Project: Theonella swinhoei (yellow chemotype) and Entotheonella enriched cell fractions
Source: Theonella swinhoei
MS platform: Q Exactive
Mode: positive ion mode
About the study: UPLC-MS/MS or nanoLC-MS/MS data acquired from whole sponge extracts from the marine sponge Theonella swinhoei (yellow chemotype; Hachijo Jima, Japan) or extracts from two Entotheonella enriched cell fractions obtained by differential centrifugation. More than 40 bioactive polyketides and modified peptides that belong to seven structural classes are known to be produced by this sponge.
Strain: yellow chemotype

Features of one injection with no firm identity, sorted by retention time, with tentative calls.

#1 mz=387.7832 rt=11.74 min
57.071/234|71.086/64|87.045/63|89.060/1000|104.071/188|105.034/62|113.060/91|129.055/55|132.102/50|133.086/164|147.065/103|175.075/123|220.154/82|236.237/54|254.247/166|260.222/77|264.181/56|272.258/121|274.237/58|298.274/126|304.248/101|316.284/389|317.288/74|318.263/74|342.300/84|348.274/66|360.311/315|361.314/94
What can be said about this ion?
By mass alone: 104.071 C4H10NO2+, 89.060 C4H9O2+, 87.045 C4H7O2+, 71.086 C5H11+, 57.071 C4H9+.

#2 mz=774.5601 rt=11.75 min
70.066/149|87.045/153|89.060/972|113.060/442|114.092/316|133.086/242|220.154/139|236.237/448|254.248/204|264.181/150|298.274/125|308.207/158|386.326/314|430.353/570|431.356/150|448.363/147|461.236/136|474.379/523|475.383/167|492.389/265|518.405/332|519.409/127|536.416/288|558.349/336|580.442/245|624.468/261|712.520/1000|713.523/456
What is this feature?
By mass alone: 114.092 C6H12NO+, 113.060 C6H9O2+, 89.060 C4H9O2+, 87.045 C4H7O2+, 70.066 C4H8N+.

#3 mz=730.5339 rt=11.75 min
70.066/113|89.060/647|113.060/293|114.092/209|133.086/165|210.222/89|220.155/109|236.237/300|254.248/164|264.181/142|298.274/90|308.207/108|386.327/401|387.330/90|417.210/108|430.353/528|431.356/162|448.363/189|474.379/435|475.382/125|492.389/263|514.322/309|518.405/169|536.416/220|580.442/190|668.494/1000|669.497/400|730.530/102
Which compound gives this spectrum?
By mass alone: 114.092 C6H12NO+, 113.060 C6H9O2+, 89.060 C4H9O2+, 70.066 C4H8N+.

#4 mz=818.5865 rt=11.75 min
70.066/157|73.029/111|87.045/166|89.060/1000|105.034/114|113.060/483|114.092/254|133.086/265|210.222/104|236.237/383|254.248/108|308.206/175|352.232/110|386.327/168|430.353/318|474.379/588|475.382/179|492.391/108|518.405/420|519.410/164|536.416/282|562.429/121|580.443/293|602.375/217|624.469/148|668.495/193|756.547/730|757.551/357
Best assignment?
By mass alone: 114.092 C6H12NO+, 113.060 C6H9O2+, 89.060 C4H9O2+, 87.045 C4H7O2+, 73.029 C3H5O2+, 70.066 C4H8N+.

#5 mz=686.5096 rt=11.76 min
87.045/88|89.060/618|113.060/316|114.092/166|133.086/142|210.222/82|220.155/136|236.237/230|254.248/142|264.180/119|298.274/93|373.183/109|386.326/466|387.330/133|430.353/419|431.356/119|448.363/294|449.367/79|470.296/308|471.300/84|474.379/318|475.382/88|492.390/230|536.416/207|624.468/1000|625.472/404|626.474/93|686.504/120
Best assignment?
By mass alone: 114.092 C6H12NO+, 113.060 C6H9O2+, 89.060 C4H9O2+, 87.045 C4H7O2+.

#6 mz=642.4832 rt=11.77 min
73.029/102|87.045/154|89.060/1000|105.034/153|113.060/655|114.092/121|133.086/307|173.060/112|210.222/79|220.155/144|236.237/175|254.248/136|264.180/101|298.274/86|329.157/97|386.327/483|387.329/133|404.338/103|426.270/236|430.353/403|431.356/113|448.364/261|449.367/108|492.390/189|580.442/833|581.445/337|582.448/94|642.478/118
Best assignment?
By mass alone: 114.092 C6H12NO+, 113.060 C6H9O2+, 89.060 C4H9O2+, 87.045 C4H7O2+, 73.029 C3H5O2+.

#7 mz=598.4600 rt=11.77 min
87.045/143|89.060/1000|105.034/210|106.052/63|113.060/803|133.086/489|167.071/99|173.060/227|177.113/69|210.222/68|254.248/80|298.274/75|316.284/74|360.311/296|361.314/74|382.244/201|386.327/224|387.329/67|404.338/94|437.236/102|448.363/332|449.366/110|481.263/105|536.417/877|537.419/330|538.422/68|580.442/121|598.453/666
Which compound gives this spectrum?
By mass alone: 113.060 C6H9O2+, 89.060 C4H9O2+, 87.045 C4H7O2+.

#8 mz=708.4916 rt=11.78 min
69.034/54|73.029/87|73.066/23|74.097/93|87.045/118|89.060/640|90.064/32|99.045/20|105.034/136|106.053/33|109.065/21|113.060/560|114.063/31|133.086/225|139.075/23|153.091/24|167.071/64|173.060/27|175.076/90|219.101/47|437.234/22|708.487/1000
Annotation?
Ranked ion formulas (unconfirmed): C36H70NO12+, score 0.59. If C36H70NO12+: fragments: 175.076 C11H11O2+, 173.060 C11H9O2+, 167.071 C9H11O3+, 113.060 C6H9O2+, 105.034 C7H5O+, 89.060 C4H9O2+, 87.045 C4H7O2+, 73.029 C3H5O2+, 69.034 C4H5O+.

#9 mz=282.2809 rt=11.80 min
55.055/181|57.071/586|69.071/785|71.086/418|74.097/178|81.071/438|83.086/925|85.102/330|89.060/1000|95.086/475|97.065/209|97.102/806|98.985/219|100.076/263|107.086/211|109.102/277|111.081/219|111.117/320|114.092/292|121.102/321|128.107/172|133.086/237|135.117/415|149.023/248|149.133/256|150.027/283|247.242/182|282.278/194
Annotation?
Composition C18H36NO+; not identified further. Estimated probability 1.00.
Annotated peaks: 282.278 = precursor | 247.242 = C18H31+ (H2O + NH3 lost) | 149.133 = C11H17+ | 135.117 = C10H15+ | 128.107 = C7H14NO+ | 121.102 = C9H13+ | 114.092 = C6H12NO+ | 111.117 = C8H15+ | 111.081 = C7H11O+ | 109.102 = C8H13+ | 107.086 = C8H11+ | 100.076 = C5H10NO+ | 97.102 = C7H13+ | 97.065 = C6H9O+ | 95.086 = C7H11+ | 85.102 = C6H13+ | 83.086 = C6H11+ | 81.071 = C6H9+ | 74.097 = C4H12N+ | 71.086 = C5H11+ | 69.071 = C5H9+ | 57.071 = C4H9+ | 55.055 = C4H7+

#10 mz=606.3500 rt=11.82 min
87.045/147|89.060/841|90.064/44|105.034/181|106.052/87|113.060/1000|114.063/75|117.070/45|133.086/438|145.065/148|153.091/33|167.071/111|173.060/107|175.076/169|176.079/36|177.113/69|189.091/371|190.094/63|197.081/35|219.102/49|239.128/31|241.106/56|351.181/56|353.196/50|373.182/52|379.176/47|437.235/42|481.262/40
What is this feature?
Ion formula probably C30H48N5O8+. This spectrum alone may not be enough to confirm it. Estimated probability 0.50.
Annotated peaks: 437.235 = C27H33O5+ | 379.176 = C20H27O7+ | 351.181 = C19H27O6+ | 219.102 = C13H15O3+ | 189.091 = C12H13O2+ | 175.076 = C11H11O2+ | 173.060 = C11H9O2+ | 167.071 = C9H11O3+ | 145.065 = C10H9O+ | 117.070 = C9H9+ | 113.060 = C6H9O2+ | 105.034 = C7H5O+ | 87.045 = C4H7O2+

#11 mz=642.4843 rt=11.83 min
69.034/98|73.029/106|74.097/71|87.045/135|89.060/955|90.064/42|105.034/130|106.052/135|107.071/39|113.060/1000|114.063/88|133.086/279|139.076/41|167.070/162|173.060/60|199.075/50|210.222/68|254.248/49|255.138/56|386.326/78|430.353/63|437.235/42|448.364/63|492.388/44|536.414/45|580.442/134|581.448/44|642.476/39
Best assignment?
Ion formula probably C32H68NO11+. Estimated probability 0.51.
Candidates for C32H67NO11 [M+H]+, with the chance of each: CCCCCCCCCCC(O)CN(CCOCCOCCOCCOCCO)CCOCCOCCOCCOCCO (in silico) (14%) | not listed (86%)
Annotated peaks: 642.476 = precursor | 580.442 = C30H62NO9+ (C2H6O2 lost) | 448.364 = C24H50NO6+ | 255.138 = C17H19O2+ | 254.248 = C16H32NO+ | 210.222 = C14H28N+ | 199.075 = C13H11O2+ | 173.060 = C11H9O2+ | 167.070 = C9H11O3+ | 139.076 = C8H11O2+ | 113.060 = C6H9O2+ | 105.034 = C7H5O+ | 89.060 = C4H9O2+ | 87.045 = C4H7O2+ | 74.097 = C4H12N+ | 73.029 = C3H5O2+ | 69.034 = C4H5O+

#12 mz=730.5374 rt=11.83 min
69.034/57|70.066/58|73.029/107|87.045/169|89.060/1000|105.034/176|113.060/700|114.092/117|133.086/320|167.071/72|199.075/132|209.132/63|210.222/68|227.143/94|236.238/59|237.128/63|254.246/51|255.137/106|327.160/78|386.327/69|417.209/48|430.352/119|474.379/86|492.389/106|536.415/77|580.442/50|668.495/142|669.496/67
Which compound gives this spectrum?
Ion formula probably C36H76NO13+. Estimated probability 0.51.
Candidates for C36H75NO13 [M+H]+, with the chance of each: CCCCCCCCCCC(O)CN(CCOCCOCCOCCOCCOCCO)CCOCCOCCOCCOCCOCCO (in silico) (10%) | not listed (90%)
Annotated peaks: 668.495 = C34H70NO11+ (C2H6O2 lost) | 580.442 = C30H62NO9+ | 536.415 = C28H58NO8+ | 386.327 = C22H44NO4+ | 327.160 = C20H23O4+ | 237.128 = C17H17O+ | 236.238 = C16H30N+ | 227.143 = C16H19O+ | 210.222 = C14H28N+ | 209.132 = C16H17+ | 199.075 = C13H11O2+ | 167.071 = C9H11O3+ | 114.092 = C6H12NO+ | 113.060 = C6H9O2+ | 105.034 = C7H5O+ | 89.060 = C4H9O2+ | 87.045 = C4H7O2+ | 73.029 = C3H5O2+ | 70.066 = C4H8N+ | 69.034 = C4H5O+

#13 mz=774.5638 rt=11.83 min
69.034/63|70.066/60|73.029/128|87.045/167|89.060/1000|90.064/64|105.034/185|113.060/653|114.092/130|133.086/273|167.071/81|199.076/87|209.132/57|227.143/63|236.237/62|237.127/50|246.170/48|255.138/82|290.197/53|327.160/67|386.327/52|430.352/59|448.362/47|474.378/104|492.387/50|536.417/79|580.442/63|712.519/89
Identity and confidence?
By mass alone: 114.092 C6H12NO+, 113.060 C6H9O2+, 89.060 C4H9O2+, 87.045 C4H7O2+, 73.029 C3H5O2+, 70.066 C4H8N+, 69.034 C4H5O+.

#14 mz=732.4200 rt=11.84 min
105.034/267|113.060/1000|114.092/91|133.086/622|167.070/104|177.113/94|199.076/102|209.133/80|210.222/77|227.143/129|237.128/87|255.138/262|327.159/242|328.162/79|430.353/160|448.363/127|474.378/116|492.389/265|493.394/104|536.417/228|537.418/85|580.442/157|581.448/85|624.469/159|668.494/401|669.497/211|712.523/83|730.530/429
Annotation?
By mass alone: 114.092 C6H12NO+, 113.060 C6H9O2+.

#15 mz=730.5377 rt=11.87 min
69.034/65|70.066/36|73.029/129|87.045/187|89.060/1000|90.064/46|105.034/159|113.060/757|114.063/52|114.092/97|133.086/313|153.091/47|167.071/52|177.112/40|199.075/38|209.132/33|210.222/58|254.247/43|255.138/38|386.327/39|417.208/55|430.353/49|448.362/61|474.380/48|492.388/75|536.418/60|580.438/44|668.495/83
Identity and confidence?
Ion formula probably C36H76NO13+. Estimated probability 0.51.
Annotated peaks: 668.495 = C34H70NO11+ (C2H6O2 lost) | 536.418 = C28H58NO8+ | 254.247 = C16H32NO+ | 210.222 = C14H28N+ | 167.071 = C9H11O3+ | 153.091 = C9H13O2+ | 114.092 = C6H12NO+ | 113.060 = C6H9O2+ | 105.034 = C7H5O+ | 89.060 = C4H9O2+ | 87.045 = C4H7O2+ | 73.029 = C3H5O2+ | 69.034 = C4H5O+

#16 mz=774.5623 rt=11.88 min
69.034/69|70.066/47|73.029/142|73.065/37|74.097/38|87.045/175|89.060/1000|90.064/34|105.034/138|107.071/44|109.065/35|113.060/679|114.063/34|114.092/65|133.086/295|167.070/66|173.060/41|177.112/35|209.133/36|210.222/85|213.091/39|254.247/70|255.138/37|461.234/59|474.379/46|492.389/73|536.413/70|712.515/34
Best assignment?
By mass alone: 89.060 C4H9O2+, 87.045 C4H7O2+, 73.029 C3H5O2+, 69.034 C4H5O+.

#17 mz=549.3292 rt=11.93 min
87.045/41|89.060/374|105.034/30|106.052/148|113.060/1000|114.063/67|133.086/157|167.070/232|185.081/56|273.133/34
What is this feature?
By mass alone: 113.060 C6H9O2+, 89.060 C4H9O2+. Ranked ion formulas (unconfirmed): C28H45N4O7+, score 0.08.

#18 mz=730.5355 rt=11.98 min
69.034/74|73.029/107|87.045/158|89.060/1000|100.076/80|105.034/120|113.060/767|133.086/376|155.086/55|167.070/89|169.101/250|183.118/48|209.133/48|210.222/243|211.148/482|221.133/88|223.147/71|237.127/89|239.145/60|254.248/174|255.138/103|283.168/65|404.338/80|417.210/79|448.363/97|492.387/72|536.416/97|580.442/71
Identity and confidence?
By mass alone: 169.101 C13H13+, 155.086 C12H11+, 100.076 C5H10NO+, 89.060 C4H9O2+, 87.045 C4H7O2+, 73.029 C3H5O2+, 69.034 C4H5O+. Ranked ion formulas (unconfirmed): C40H77NO8P+, score 0.21.

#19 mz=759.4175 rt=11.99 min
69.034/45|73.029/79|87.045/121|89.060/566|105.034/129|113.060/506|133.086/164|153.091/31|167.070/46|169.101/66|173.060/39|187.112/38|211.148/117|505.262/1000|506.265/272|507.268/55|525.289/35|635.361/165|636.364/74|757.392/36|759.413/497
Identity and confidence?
By mass alone: 169.101 C13H13+, 113.060 C6H9O2+, 89.060 C4H9O2+, 87.045 C4H7O2+, 73.029 C3H5O2+.
